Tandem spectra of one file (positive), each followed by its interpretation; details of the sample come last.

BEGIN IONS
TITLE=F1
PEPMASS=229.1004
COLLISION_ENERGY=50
70.0650 100 C4H8N+
86.0962 4
116.0705 3
END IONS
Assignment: Best ion formula, uncertain: C10H17N2O2S+. The call may need more than this one scan. The spectrum may be mixed. Retention 1.3 min.
Candidates for C10H16N2O2S [M+H]+, with the chance of each: cyclo(methionylpropyl), CSCCC1NC(=O)C2CCCN2C1=O, p=35%; none of these, p=65%

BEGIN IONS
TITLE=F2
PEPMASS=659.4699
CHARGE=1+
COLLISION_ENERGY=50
72.0806 31 C4H10N+
86.0963 100 C5H12N+
212.1032 33 C9H14N3O3+
464.8629 35
END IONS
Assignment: Best ion formula, uncertain: C32H63N6O8+. A better scan would help confirm this. Retention 1.3 min.
Candidates for C16H31N3O4 [2M+H]+, with the chance of each: Val-Leu-Val, CC(C)CC(NC(=O)C(N)C(C)C)C(=O)NC(C(=O)O)C(C)C, p=13%; Val-Val-Ile, CCC(C)C(NC(=O)C(NC(=O)C(N)C(C)C)C(C)C)C(=O)O, p=6%; Val-Ile-Val, CCC(C)C(NC(=O)C(N)C(C)C)C(=O)NC(C(=O)O)C(C)C, p=3%; Val-Val-Leu, CC(C)CC(NC(=O)C(NC(=O)C(N)C(C)C)C(C)C)C(=O)O, p=3%; none of these, p=75%

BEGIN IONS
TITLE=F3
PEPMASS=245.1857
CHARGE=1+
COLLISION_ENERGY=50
69.0698 7 C5H9+
70.0649 3
86.0963 100 C5H12N+
125.0712 3
181.0972 5
END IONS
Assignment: Tentatively H-Leu-Ile-OH, CCC(C)C(NC(=O)C(N)CC(C)C)C(=O)O or a related isomer (C12H24N2O3, [M+H]+). Retention 1.3 min.

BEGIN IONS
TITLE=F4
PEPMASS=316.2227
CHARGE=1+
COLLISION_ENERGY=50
55.0541 7 C4H7+
72.0807 100 C4H10N+
86.0965 6 C5H12N+
146.0598 3
171.1491 13 C9H19N2O+
END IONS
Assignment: Likely CC(C)C(N)C(=O)NC(C(=O)NC(C(=O)O)C(C)C)C(C)C or a close isomer (C15H29N3O4, [M+H]+). Likely class: Polypeptides. Retention 1.3 min.
Candidates for C15H29N3O4 [M+H]+, with the chance of each: CC(C)C(N)C(=O)NC(C(=O)NC(C(=O)O)C(C)C)C(C)C, p=77%; none of these, p=23%

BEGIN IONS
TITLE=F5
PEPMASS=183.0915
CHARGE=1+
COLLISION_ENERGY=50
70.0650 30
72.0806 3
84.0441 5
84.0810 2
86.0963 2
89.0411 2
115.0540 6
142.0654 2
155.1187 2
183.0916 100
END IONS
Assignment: Composition C12H11N2+; not identified further. Retention 1.3 min.

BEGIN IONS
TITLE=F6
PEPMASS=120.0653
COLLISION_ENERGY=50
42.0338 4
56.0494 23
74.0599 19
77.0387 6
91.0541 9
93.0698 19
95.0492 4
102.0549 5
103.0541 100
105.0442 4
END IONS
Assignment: Composition C4H10NO3+; not identified further. Retention 1.3 min.

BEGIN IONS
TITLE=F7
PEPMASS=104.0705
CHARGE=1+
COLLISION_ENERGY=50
56.0494 100 C3H6N+ (loss of CH4O2)
57.0333 5 C3H5O+ (loss of CH5NO)
58.0650 7 C3H8N+ (loss of CH2O2)
61.0106 54
74.0598 6 C3H8NO+ (loss of CH2O)
104.0706 5 C4H10NO2+ (precursor)
END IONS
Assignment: Likely formula C4H9NO2 ([M+H]+, ion C4H10NO2+). Retention 1.3 min.
Candidates for C4H9NO2 [M+H]+, with the chance of each: (3-aminooxetan-3-yl)methanol, NC1(CO)COC1, p=11%; none of these, p=89%

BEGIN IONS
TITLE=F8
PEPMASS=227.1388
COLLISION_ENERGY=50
58.0652 8 C3H8N+
68.0495 17 C4H6N+
69.0698 10 C5H9+
70.0650 35 C4H8N+
82.0653 9 C5H8N+
86.0601 11 C4H8NO+
86.0963 100 C5H12N+
125.0707 11 C6H9N2O+
153.1385 15 C9H17N2+ (loss of C2H2O3)
181.1340 14 C10H17N2O+ (loss of CH2O2)
END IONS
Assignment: Likely formula C11H18N2O3 ([M+H]+, ion C11H19N2O3+). The spectrum may be mixed. Retention 1.3 min.
Candidates for C11H18N2O3 [M+H]+, with the chance of each: CCC(C)C1NC(=O)C2C(O)CCN2C1=O, p=8%; CCC(C)C1NC(=O)C2CCC(O)N2C1=O, p=5%; cyclo(2-Hydroxy-Pro-Leu), CC(C)CC1NC(=O)C2(O)CCCN2C1=O, p=4%; Staphyloamide A, CCC(C)C1NC(=O)C2(O)CCCN2C1=O, p=4%; CC(C)CC1NC(=O)C2C(O)CCN2C1=O, p=3%; none of these, p=76%

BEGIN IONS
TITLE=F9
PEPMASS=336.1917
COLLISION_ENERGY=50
72.0807 43 C4H10N+
115.1283 8
120.0805 100 C8H10N+
136.8807 7
228.8387 7
305.8190 8
END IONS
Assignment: Best ion formula, uncertain: C17H26N3O4+. Retention 1.3 min.
Candidates for C17H25N3O4 [M+H]+, with the chance of each: Phe-Ala-Val, CC(NC(=O)C(N)Cc1ccccc1)C(=O)NC(C(=O)O)C(C)C, p=7%; Phe-Val-Ala, CC(NC(=O)C(NC(=O)C(N)Cc1ccccc1)C(C)C)C(=O)O, p=6%; CCCC(N)C(=O)NC(Cc1ccccc1)C(=O)NCC(=O)OC (in silico), p=5%; Val-Ala-Phe, CC(NC(=O)C(N)C(C)C)C(=O)NC(Cc1ccccc1)C(=O)O, p=4%; Val-Phe-Ala, CC(NC(=O)C(Cc1ccccc1)NC(=O)C(N)C(C)C)C(=O)O, p=4%; none of these, p=74%

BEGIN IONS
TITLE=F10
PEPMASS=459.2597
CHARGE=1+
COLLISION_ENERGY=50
70.0651 100 C4H8N+
72.0811 12 C4H10N+
100.0004 7
110.9546 6
263.1405 14 C17H17N3+•
END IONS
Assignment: Best ion formula, uncertain: C24H35N4O5+. Retention 1.3 min.

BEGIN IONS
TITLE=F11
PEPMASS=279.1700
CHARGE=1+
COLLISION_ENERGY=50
86.0963 24 C5H12N+
93.0698 2
103.0542 8 C8H7+
120.0806 100 C8H10N+
END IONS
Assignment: Tentatively H-Phe-Leu-OH, CC(C)CC(NC(=O)C(N)Cc1ccccc1)C(=O)O or a related isomer (C15H22N2O3, [M+H]+). Likely class: Carboxylic acids and derivatives. Retention 1.3 min.

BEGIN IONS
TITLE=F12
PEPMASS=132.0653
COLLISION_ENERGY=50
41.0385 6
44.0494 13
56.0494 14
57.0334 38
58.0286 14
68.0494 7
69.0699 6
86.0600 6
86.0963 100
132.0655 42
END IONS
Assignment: Composition C5H10NO3+; not identified further. The spectrum may be mixed. Retention 1.3 min.

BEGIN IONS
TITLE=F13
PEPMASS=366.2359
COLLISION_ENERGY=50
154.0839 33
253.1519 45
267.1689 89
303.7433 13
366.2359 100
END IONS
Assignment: Likely formula C17H33N3O4 ([M+Na]+, ion C17H33N3NaO4+). Retention 1.3 min.

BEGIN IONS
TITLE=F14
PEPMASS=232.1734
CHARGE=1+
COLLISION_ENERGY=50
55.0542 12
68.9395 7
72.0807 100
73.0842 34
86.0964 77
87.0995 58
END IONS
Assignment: Tentatively ValylIsoleucine, CCC(C)C(NC(=O)C(N)C(C)C)C(=O)O or a related isomer (C11H22N2O3, [M+H]+). Likely class: Carboxylic acids and derivatives. The selected precursor is its M+1 isotope peak. Retention 1.3 min.

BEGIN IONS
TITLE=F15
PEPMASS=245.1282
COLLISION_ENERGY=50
69.0698 6 C5H9+
70.0652 3
86.0963 100 C5H12N+
125.0710 3
181.0966 3
END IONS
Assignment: Tentatively cyclo(L-Phe-D-Pro), O=C1NC(Cc2ccccc2)C(=O)N2CCCC12 or a related isomer (C14H16N2O2, [M+H]+). The spectrum may be mixed. Retention 1.3 min.
Candidates for C14H16N2O2 [M+H]+, with the chance of each: cyclo(L-Phe-D-Pro), O=C1NC(Cc2ccccc2)C(=O)N2CCCC12, p=44%; none of these, p=56%

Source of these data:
Organism or sample type: Escherichia coli
Acquired on: Thermo Orbitrap Exploris 240
Strain: clinical isolate
Time: 4 h
Dose: 4x MIC
Material: culture supernatant
Study: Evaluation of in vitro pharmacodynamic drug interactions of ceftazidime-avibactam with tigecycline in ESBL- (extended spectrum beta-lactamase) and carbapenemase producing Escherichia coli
